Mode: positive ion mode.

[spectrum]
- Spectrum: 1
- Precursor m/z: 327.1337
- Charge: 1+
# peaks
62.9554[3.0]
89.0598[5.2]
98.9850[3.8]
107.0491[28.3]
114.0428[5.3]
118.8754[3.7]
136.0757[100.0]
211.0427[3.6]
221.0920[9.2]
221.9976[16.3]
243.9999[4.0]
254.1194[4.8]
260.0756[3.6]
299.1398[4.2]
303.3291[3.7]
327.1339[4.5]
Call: [M+H]+ of C18H18N2O4; probably O=C1NC(Cc2ccc(O)cc2)C(=O)NC1Cc1ccc(O)cc1 or a near isomer. Class: Carboxylic acids and derivatives. It comes off at 106 s.
Peak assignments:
- 107.0491 = C7H7O+
- 136.0757 = C8H10NO+ (C10H9NO3 lost)
- 221.0920 = C11H13N2O3+ (C7H6O lost)
- 299.1398 = C17H19N2O3+ (CO lost)
- 327.1339 = precursor
Chance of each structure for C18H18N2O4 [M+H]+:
- O=C1NC(Cc2ccc(O)cc2)C(=O)NC1Cc1ccc(O)cc1 0.76
- something else 0.24

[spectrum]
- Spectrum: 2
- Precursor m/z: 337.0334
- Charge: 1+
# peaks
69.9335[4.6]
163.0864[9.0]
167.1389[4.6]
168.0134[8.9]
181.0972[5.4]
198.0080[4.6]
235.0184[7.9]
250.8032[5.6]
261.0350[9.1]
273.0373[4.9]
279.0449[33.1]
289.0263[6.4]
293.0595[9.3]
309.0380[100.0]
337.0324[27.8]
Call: Mass differences fit CO to 309.0380. Formula: undetermined. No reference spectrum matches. It comes off at 111 s.

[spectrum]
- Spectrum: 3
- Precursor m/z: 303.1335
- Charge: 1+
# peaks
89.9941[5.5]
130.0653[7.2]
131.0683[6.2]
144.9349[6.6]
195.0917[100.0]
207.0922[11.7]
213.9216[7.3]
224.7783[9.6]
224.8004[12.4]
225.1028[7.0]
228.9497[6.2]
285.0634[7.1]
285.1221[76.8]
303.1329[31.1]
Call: [M+H]+ of C16H18N2O4; best candidate, uncertain: Aspergillspin B, OCC(O)C(O)CC(O)c1nccc2c1[nH]c1ccccc12. A better scan would help confirm this. It comes off at 110 s.
Peak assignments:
- 130.0653 = C9H8N+ (C7H11NO4 lost)
- 195.0917 = C13H11N2+ (C3H8O4 lost)
- 207.0922 = C14H11N2+ (C2H8O4 lost)
- 225.1028 = C14H13N2O+ (C2H6O3 lost)
- 303.1329 = precursor
Chance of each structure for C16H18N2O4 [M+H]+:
- Aspergillspin B, OCC(O)C(O)CC(O)c1nccc2c1[nH]c1ccccc12 0.57
- something else 0.43

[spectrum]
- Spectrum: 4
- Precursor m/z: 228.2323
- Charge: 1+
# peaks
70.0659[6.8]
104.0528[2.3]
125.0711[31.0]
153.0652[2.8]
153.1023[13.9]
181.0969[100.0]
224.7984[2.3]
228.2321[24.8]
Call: Formula: undetermined. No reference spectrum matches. It comes off at 106 s.

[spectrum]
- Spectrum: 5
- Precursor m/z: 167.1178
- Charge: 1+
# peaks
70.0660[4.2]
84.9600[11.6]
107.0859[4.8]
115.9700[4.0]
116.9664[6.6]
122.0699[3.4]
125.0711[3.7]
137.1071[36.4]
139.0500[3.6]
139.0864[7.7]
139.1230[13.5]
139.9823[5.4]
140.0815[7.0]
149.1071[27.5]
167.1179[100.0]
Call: Ion C9H15N2O+, likely [M+H]+ of C9H14N2O; structure open. It comes off at 119 s.
Peak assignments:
- 70.0660 = C4H8N+ (C5H7NO lost)
- 107.0859 = C8H11+ (CH4N2O lost)
- 125.0711 = C6H9N2O+ (C3H6 lost)
- 137.1071 = C8H13N2+ (CH2O lost)
- 139.0864 = C7H11N2O+ (C2H4 lost)
- 139.1230 = C8H15N2+ (CO lost)
- 149.1071 = C9H13N2+ (H2O lost)
- 167.1179 = precursor

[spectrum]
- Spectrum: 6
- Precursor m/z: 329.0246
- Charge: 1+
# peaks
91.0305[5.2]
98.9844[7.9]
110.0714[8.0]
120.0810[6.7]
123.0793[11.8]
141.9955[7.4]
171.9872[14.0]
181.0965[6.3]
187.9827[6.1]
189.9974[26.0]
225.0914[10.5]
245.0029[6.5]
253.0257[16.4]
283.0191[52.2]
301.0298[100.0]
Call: Mass differences fit CO to 301.0298, CH2O2 to 283.0191. Fragments with one fitting formula: 120.0810 C8H10N+, 110.0714 C5H8N3+. Formula: undetermined. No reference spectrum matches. It comes off at 112 s.

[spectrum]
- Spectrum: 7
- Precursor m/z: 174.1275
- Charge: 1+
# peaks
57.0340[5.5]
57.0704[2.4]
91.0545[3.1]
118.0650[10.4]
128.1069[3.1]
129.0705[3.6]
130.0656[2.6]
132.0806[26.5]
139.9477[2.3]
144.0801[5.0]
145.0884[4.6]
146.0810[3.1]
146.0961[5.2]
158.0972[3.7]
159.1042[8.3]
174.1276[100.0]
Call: [M+H]+ of C12H15N, probably 2,2,4-Trimethyl-1,2-dihydroquinoline, CC1=CC(C)(C)Nc2ccccc21. It comes off at 121 s.
Peak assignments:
- 57.0704 = C4H9+ (C8H7N lost)
- 91.0545 = C7H7+ (C5H9N lost)
- 118.0650 = C8H8N+ (C4H8 lost)
- 129.0705 = C10H9+ (C2H7N lost)
- 130.0656 = C9H8N+ (C3H8 lost)
- 132.0806 = C9H10N+ (C3H6 lost)
- 144.0801 = C10H10N+ (C2H6 lost)
- 145.0884 = C10H11N+•
- 146.0961 = C10H12N+ (C2H4 lost)
- 158.0972 = C11H12N+ (CH4 lost)
- 159.1042 = C11H13N+•
- 174.1276 = precursor
Chance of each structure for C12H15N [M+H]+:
- 2,2,4-Trimethyl-1,2-dihydroquinoline, CC1=CC(C)(C)Nc2ccccc21 0.74
- something else 0.26

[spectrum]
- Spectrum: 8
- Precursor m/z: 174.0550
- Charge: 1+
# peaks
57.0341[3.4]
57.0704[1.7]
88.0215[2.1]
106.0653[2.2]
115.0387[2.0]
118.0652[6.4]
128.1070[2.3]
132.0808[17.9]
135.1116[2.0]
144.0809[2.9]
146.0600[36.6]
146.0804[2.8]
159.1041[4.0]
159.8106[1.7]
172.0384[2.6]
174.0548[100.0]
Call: Best ion formula, uncertain: C10H8NO2+. It comes off at 109 s.
Peak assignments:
- 118.0652 = C8H8N+ (C2O2 lost)
- 146.0600 = C9H8NO+ (CO lost)
- 174.0548 = precursor

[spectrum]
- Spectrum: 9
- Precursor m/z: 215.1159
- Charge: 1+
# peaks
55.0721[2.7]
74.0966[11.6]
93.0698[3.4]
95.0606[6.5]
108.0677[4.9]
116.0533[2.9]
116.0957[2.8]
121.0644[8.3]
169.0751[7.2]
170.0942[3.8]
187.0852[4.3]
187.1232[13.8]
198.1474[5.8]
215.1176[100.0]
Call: Ion C13H15N2O+, likely [M+H]+ of C13H14N2O; structure open. It comes off at 112 s.

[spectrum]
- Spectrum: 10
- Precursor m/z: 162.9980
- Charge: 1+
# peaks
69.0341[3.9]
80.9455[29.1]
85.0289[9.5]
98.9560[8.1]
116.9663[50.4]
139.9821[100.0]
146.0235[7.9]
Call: Reads as inorganic or metal-containing ion. It comes off at 105 s.

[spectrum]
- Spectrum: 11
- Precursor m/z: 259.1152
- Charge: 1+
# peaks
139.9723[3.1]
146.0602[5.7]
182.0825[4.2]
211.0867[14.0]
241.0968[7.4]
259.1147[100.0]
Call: The ion is C10H20NaO6+. This ion alone may not settle the call. It comes off at 106 s.

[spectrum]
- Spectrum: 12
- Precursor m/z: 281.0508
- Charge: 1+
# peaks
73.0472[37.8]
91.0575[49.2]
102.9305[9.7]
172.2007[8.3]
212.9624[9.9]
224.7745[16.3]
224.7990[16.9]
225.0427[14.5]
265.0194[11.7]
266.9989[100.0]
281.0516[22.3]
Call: Reads as siloxane background ion. It comes off at 105 s.

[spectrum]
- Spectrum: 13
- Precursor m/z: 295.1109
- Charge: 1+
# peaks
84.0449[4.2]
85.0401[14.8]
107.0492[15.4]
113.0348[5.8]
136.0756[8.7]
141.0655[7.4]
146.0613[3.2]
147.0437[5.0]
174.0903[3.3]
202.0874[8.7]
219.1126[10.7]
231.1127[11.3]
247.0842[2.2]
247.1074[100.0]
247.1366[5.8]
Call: [M+H]+ of C14H18N2O3S; probably CSCCC1NC(=O)C(Cc2ccc(O)cc2)NC1=O or a near isomer. It comes off at 105 s.
Peak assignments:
- 84.0449 = C4H6NO+
- 85.0401 = C3H5N2O+
- 107.0492 = C7H7O+ (C7H12N2O2S lost)
- 113.0348 = C4H5N2O2+ (C10H14OS lost)
- 136.0756 = C8H10NO+ (C6H9NO2S lost)
- 141.0655 = C6H9N2O2+ (C8H10OS lost)
- 147.0437 = C9H7O2+ (C5H12N2OS lost)
- 202.0874 = C12H12NO2+ (C2H7NOS lost)
- 219.1126 = C12H15N2O2+ (C2H4OS lost)
- 231.1127 = C13H15N2O2+ (CH4OS lost)
- 247.1074 = C13H15N2O3+ (CH4S lost)
Chance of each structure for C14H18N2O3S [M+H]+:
- CSCCC1NC(=O)C(Cc2ccc(O)cc2)NC1=O 0.76
- something else 0.24

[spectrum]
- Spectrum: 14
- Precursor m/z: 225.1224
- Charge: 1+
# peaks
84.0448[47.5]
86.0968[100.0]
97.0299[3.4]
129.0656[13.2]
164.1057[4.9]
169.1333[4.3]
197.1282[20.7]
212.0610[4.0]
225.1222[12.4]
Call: Mass differences fit CO to 197.1282. Fragments with one fitting formula: 129.0656 C5H9N2O2+, 86.0968 C5H12N+, 84.0448 C4H6NO+. Commonly read as 86.0968 (leucine or isoleucine immonium), 84.0448 (glutamate or glutamine fragment), though other structures fit. Formula: undetermined. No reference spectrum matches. It comes off at 105 s.

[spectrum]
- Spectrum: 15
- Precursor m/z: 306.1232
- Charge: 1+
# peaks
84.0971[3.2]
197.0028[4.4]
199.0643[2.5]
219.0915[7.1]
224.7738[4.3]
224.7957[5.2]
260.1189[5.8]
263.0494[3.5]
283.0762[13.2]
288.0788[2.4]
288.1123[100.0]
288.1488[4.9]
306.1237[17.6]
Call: Mass differences fit H2O to 288.1123. Formula candidates: C9H26NO6P2+ 0.52. Under C9H26NO6P2+: fragments: 288.1123 C9H24NO5P2+, 219.0915 C6H21O4P2+. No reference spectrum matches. It comes off at 112 s.

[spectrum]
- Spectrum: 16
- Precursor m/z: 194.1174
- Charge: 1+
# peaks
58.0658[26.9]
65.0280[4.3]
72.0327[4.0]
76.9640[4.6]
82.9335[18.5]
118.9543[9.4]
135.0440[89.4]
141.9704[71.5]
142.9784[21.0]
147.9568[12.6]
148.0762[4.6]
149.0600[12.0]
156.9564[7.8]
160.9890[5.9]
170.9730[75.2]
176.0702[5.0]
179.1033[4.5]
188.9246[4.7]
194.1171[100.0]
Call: The ion is C11H16NO2+. A better scan would help confirm this. It comes off at 117 s.

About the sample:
Species: Bacillus subtilis
Acquired on: Q Exactive HF
Preparation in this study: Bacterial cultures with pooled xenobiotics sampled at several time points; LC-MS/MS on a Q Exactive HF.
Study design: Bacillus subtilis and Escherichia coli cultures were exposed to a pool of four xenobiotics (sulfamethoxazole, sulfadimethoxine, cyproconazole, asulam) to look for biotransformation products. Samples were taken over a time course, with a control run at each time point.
Run details: time: time point 1; method: Q Exactive HF
Dataset: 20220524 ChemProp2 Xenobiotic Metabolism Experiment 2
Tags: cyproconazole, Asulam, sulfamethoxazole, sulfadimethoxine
